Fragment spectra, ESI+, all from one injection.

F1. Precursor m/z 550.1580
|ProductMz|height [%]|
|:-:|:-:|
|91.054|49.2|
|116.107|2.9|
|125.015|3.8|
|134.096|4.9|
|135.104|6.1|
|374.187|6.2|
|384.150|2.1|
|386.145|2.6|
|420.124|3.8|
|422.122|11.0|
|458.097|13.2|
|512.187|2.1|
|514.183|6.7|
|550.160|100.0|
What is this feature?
Mass differences fit HCl to 514.183. By mass alone: 134.096 C9H12N+, 116.107 C6H14NO+, 91.054 C7H7+. Commonly read as 91.054 (benzyl or tropylium), though other structures fit. Retention 308 s.

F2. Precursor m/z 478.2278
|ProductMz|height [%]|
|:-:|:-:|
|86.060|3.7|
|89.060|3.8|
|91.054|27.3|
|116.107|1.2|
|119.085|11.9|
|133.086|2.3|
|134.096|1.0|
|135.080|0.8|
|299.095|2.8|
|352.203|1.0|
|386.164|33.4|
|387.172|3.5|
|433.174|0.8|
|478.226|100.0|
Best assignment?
Assigned ions: 386.164 C27H20N3+, 91.054 C7H7+. Ion formula probably C34H28N3+. Retention 319 s.
Chance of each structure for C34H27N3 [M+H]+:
- Nc1c2c(nc3c1c(-c1ccccc1)c(-c1ccccc1)n3Cc1ccccc1)-c1ccccc1CC2 0.10
- other 0.90

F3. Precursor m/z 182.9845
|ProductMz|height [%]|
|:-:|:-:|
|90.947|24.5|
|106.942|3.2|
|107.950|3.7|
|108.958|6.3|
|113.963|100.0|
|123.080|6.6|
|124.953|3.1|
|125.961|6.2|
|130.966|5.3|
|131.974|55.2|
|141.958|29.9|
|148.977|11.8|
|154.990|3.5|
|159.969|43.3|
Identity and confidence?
Likely inorganic or metal-containing ion. Retention 315 s.

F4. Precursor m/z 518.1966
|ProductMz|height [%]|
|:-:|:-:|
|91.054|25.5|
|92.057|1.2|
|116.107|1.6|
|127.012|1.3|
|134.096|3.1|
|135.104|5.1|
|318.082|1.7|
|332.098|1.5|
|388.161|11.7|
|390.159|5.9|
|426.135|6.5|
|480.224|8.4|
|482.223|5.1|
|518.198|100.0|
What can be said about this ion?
By mass alone: 134.096 C9H12N+, 116.107 C6H14NO+, 91.054 C7H7+. Commonly read as 91.054 (benzyl or tropylium), though other structures fit. Retention 317 s.

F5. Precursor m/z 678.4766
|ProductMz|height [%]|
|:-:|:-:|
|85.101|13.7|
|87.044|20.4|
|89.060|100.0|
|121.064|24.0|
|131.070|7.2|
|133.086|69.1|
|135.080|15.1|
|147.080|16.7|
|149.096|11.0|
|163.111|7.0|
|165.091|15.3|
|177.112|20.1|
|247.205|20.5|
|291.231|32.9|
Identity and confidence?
Fragments: 291.231 C19H31O2+, 247.205 C17H27O+, 133.086 C6H13O3+, 121.064 C8H9O+, 89.060 C4H9O2+, 87.044 C4H7O2+. [M+NH4]+ of C35H64O11; a weak lead is CCCCCCCCCc1ccc(OCCOCCOCCOCCOCCOCCOCCOCCOCCOCCO)cc1 or something close to it. Retention 340 s.
Chance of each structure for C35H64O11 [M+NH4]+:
- CCCCCCCCCc1ccc(OCCOCCOCCOCCOCCOCCOCCOCCOCCOCCO)cc1 0.18
- CCCCCCC(C)(C)c1ccc(OCCOCCOCCOCCOCCOCCOCCOCCOCCOCCO)cc1 0.14
- CC(C)CC(C)CC(C)c1ccc(OCCOCCOCCOCCOCCOCCOCCOCCOCCOCCO)cc1 0.06
- other 0.62

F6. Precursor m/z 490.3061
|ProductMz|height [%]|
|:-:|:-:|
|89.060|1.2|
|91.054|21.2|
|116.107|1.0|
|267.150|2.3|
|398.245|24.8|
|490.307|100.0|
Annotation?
By mass alone: 91.054 C7H7+. Commonly read as 91.054 (benzyl or tropylium), though other structures fit. Candidate ion formulas, none certain: C28H45NO4P+, score 0.35. Retention 318 s.

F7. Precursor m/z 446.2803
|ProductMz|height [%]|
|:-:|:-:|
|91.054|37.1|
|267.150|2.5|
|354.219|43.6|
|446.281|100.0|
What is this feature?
Peaks explained: 354.219 C20H33ClNO2+, 267.150 C16H24ClO+, 91.054 C7H7+. [M]+ of C27H41ClNO2; best candidate, uncertain: Strepthonium A, CC(C)(C)CC(C)(C)c1ccc(OCCOCC[N+](C)(C)Cc2ccccc2)c(Cl)c1. Retention 325 s.
Chance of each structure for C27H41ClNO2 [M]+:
- Strepthonium A, CC(C)(C)CC(C)(C)c1ccc(OCCOCC[N+](C)(C)Cc2ccccc2)c(Cl)c1 0.65
- other 0.35

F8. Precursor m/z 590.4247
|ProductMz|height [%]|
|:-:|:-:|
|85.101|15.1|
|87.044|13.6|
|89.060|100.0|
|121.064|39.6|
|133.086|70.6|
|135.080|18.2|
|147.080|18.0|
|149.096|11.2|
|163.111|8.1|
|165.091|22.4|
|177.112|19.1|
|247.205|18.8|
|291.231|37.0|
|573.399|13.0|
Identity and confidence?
Mass differences fit NH3 to 573.399. Fragment formulas: 291.231 C19H31O2+, 247.205 C17H27O+, 165.091 C10H13O2+, 147.080 C10H11O+, 135.080 C9H11O+, 121.064 C8H9O+. [M+NH4]+ of C31H56O9; a weak lead is CCCCCCCCCc1ccc(OCCOCCOCCOCCOCCOCCOCCOCCO)cc1 or something close to it. Class: Phenol ethers. Retention 342 s.
Chance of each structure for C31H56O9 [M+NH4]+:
- CCCCCCCCCc1ccc(OCCOCCOCCOCCOCCOCCOCCOCCO)cc1 0.30
- CCCCCCC(C)(C)c1ccc(OCCOCCOCCOCCOCCOCCOCCOCCO)cc1 0.20
- other 0.50

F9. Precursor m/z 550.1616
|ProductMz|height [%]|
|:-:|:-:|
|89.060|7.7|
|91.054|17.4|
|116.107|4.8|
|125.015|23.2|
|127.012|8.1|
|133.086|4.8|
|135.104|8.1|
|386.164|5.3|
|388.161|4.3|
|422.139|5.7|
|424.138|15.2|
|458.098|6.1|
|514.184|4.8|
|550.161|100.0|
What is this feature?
Mass differences fit HCl to 514.184. By mass alone: 133.086 C6H13O3+, 116.107 C6H14NO+, 91.054 C7H7+, 89.060 C4H9O2+. Commonly read as 133.086 (polyethylene glycol unit), 91.054 (benzyl or tropylium), 89.060 (polyethylene glycol unit), though other structures fit. Retention 324 s.

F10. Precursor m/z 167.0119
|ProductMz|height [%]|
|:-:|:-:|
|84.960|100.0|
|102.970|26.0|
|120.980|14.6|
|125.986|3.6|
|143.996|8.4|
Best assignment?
Likely inorganic or metal-containing ion. Retention 306 s.

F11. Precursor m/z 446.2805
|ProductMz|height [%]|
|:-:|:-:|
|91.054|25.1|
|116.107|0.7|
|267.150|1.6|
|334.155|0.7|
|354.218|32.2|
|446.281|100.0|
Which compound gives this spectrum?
Peaks explained: 354.218 C20H33ClNO2+, 267.150 C16H24ClO+, 91.054 C7H7+. [M]+ of C27H41ClNO2; best candidate, uncertain: Strepthonium A, CC(C)(C)CC(C)(C)c1ccc(OCCOCC[N+](C)(C)Cc2ccccc2)c(Cl)c1. Class: Benzene and substituted derivatives. Retention 319 s.
Chance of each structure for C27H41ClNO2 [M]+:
- Strepthonium A, CC(C)(C)CC(C)(C)c1ccc(OCCOCC[N+](C)(C)Cc2ccccc2)c(Cl)c1 0.65
- other 0.35

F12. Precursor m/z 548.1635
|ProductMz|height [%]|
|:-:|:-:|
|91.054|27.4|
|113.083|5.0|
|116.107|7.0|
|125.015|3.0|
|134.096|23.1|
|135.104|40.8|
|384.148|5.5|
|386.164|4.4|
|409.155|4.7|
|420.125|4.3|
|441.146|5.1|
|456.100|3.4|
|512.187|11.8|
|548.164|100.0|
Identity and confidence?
Mass differences fit HCl to 512.187. By mass alone: 134.096 C9H12N+, 116.107 C6H14NO+, 91.054 C7H7+. Commonly read as 91.054 (benzyl or tropylium), though other structures fit. Retention 329 s.

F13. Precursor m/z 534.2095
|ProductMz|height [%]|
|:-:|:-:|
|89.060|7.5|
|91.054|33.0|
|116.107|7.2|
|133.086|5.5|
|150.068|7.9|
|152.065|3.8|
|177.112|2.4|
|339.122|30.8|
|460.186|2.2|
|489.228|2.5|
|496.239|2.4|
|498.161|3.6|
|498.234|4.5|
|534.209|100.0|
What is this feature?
Mass differences fit HCl to 498.234. By mass alone: 133.086 C6H13O3+, 91.054 C7H7+, 89.060 C4H9O2+. Commonly read as 133.086 (polyethylene glycol unit), 91.054 (benzyl or tropylium), 89.060 (polyethylene glycol unit), though other structures fit. Candidate ion formulas, none certain: C22H36N3O10S+, score 0.08. Retention 314 s.

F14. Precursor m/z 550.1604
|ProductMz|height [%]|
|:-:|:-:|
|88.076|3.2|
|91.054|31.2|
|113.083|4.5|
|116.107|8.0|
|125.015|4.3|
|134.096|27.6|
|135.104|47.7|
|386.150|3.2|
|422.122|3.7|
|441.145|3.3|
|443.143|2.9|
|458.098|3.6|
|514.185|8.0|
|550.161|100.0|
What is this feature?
Mass differences fit HCl to 514.185. By mass alone: 134.096 C9H12N+, 116.107 C6H14NO+, 91.054 C7H7+, 88.076 C4H10NO+. Commonly read as 91.054 (benzyl or tropylium), though other structures fit. Retention 327 s.

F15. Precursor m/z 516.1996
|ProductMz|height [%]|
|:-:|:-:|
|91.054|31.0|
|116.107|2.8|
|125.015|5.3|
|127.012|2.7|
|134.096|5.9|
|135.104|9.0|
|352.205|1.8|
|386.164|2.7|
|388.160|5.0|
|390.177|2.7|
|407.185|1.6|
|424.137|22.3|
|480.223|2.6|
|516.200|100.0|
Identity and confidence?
By mass alone: 134.096 C9H12N+, 116.107 C6H14NO+, 91.054 C7H7+. Commonly read as 91.054 (benzyl or tropylium), though other structures fit. Retention 311 s.

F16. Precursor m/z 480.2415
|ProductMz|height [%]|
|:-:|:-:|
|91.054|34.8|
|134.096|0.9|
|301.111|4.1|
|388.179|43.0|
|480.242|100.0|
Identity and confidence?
Candidate ion formulas, none certain: C21H38NO11+, score 0.77. If C21H38NO11+: peaks explained: 388.179 C14H30NO11+, 301.111 C10H21O10+, 91.054 C7H7+. Retention 319 s.

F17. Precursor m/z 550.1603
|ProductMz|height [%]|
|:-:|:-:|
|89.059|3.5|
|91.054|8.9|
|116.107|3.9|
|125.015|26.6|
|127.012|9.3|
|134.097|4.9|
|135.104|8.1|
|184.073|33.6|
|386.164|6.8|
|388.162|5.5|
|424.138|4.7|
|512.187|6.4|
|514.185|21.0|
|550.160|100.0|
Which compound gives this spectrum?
Mass differences fit HCl to 514.185. By mass alone: 134.097 C9H12N+, 91.054 C7H7+, 89.059 C4H9O2+. Commonly read as 91.054 (benzyl or tropylium), though other structures fit. Retention 334 s.

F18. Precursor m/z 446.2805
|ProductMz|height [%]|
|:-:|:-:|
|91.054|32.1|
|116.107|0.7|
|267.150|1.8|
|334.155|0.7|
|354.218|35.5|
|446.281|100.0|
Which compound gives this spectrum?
Fragment formulas: 354.218 C20H33ClNO2+, 267.150 C16H24ClO+, 91.054 C7H7+. [M]+ of C27H41ClNO2; best candidate, uncertain: Strepthonium A, CC(C)(C)CC(C)(C)c1ccc(OCCOCC[N+](C)(C)Cc2ccccc2)c(Cl)c1. Class: Benzene and substituted derivatives. Retention 314 s.
Chance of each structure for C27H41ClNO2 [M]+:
- Strepthonium A, CC(C)(C)CC(C)(C)c1ccc(OCCOCC[N+](C)(C)Cc2ccccc2)c(Cl)c1 0.65
- other 0.35

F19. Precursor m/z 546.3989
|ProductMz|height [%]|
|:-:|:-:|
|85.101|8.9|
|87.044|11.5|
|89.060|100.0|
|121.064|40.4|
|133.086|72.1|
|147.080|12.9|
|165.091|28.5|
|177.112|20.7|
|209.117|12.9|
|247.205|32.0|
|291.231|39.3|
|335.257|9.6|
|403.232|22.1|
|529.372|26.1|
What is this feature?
Mass differences fit NH3 to 529.372. Main product ions: 529.372 C29H53O8+, 403.232 C20H35O8+, 291.231 C19H31O2+, 247.205 C17H27O+, 165.091 C10H13O2+, 121.064 C8H9O+. [M+NH4]+ of C29H52O8; a weak lead is CCCCCCCCCc1ccc(OCCOCCOCCOCCOCCOCCOCCO)cc1 or something close to it. Class: Benzene and substituted derivatives. Retention 330 s.
Chance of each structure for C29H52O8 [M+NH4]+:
- CCCCCCCCCc1ccc(OCCOCCOCCOCCOCCOCCOCCO)cc1 0.22
- CCCCCCC(C)(C)c1ccc(OCCOCCOCCOCCOCCOCCOCCO)cc1 0.18
- other 0.60

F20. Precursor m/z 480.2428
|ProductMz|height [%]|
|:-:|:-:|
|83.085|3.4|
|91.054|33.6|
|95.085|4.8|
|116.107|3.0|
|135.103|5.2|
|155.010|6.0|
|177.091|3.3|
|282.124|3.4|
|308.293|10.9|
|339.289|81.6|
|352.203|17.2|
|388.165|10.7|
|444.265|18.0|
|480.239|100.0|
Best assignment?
By mass alone: 95.085 C7H11+, 91.054 C7H7+. Commonly read as 91.054 (benzyl or tropylium), though other structures fit. Retention 308 s.

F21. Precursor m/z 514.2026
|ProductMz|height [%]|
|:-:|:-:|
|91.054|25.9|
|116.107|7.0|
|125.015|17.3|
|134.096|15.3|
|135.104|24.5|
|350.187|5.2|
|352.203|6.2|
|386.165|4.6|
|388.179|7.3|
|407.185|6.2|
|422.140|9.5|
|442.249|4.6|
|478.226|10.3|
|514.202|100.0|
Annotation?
Ion formula probably C25H33NNaO9+. Another ion of the same compound would help confirm this. Retention 313 s.

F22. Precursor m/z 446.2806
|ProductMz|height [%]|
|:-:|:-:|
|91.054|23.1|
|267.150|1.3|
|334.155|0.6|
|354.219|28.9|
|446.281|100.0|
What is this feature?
[M]+ of C27H41ClNO2; best candidate, uncertain: Strepthonium A, CC(C)(C)CC(C)(C)c1ccc(OCCOCC[N+](C)(C)Cc2ccccc2)c(Cl)c1. Retention 331 s.
Chance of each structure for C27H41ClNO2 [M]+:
- Strepthonium A, CC(C)(C)CC(C)(C)c1ccc(OCCOCC[N+](C)(C)Cc2ccccc2)c(Cl)c1 0.65
- other 0.35

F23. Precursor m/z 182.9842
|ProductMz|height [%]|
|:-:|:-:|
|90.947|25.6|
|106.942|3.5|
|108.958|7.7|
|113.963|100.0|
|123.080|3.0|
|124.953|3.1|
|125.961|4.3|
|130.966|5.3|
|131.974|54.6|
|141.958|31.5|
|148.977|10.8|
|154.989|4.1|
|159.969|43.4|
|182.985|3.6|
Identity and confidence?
Probably not a sample metabolite as such: iron adduct ion, FeC5H7N2O2+. Retention 307 s.

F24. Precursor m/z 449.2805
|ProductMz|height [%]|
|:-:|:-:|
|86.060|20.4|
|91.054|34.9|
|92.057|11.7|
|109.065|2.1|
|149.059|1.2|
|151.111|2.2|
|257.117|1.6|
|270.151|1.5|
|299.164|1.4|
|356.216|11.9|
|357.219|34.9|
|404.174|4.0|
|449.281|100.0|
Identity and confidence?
By mass alone: 151.111 C10H15O+, 109.065 C7H9O+, 91.054 C7H7+, 86.060 C4H8NO+. Commonly read as 91.054 (benzyl or tropylium), though other structures fit. Candidate ion formulas, none certain: C25H41N2O3S+, score 0.21. Retention 321 s.

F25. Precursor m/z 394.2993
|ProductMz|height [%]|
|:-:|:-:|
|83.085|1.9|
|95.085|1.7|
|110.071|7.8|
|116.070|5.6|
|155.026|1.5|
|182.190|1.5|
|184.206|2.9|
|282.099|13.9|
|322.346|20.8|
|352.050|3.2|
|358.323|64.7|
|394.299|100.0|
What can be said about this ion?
Mass differences fit HCl to 358.323. By mass alone: 116.070 C5H10NO2+, 110.071 C5H8N3+. Retention 340 s.

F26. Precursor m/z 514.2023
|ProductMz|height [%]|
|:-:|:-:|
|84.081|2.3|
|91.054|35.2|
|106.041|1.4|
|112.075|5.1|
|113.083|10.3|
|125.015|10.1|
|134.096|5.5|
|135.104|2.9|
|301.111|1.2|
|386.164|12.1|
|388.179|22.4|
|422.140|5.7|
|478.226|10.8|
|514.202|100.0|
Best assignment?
Mass differences fit HCl to 478.226. By mass alone: 134.096 C9H12N+, 112.075 C6H10NO+, 91.054 C7H7+, 84.081 C5H10N+. Commonly read as 91.054 (benzyl or tropylium), though other structures fit. Retention 334 s.

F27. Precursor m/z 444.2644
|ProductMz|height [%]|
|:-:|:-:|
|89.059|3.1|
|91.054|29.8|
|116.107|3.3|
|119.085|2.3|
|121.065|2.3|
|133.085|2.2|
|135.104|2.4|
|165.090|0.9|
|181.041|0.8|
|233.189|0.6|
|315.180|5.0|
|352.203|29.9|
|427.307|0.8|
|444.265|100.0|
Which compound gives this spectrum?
By mass alone: 121.065 C8H9O+, 119.085 C9H11+, 116.107 C6H14NO+, 91.054 C7H7+, 89.059 C4H9O2+. Commonly read as 91.054 (benzyl or tropylium), though other structures fit. Retention 317 s.

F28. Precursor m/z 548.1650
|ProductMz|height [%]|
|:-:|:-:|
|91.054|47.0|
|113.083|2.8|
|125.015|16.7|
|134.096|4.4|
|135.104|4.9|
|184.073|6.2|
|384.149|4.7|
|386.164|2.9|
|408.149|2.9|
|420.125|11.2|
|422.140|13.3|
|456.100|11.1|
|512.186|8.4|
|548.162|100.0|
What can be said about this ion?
By mass alone: 134.096 C9H12N+, 91.054 C7H7+. Commonly read as 91.054 (benzyl or tropylium), though other structures fit. Retention 314 s.

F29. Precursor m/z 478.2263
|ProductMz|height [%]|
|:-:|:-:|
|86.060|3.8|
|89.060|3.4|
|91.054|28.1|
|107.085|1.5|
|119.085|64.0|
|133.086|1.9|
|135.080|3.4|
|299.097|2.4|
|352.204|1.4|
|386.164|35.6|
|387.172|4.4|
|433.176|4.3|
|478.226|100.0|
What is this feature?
Ion formula probably C34H28N3+. Retention 320 s.

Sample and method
Species: Homo sapiens
Acquired on: Q Exactive
Preparation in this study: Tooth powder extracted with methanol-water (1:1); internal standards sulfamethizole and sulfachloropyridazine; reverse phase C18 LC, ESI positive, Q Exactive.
Clinical group: no disease reported
Material: tooth powder
Method: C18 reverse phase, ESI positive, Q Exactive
Extract: methanol-water (1:1)
Study: phase2 1000 teeth
